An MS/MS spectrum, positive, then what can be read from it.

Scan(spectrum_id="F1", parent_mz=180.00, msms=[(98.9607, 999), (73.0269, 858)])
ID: Likely inorganic or metal-containing ion. A better scan would help confirm this. Confidence 0.78. Retention time: 984 s.

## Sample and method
Mass spectrometer: ABI Sciex 5600 TripleTOF
Preparation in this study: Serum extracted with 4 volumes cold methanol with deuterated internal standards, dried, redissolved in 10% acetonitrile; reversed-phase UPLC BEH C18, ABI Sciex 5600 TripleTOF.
Study design: Mouse serum tryptophan metabolites were measured to test whether their levels depend on AHR and CYP1A1 expression. Serum from wild type, Ahr heterozygous and Ahr knockout mice on chow was compared, and wild type mice with or without PCB126 exposure were also compared.
Run type: standard
Sample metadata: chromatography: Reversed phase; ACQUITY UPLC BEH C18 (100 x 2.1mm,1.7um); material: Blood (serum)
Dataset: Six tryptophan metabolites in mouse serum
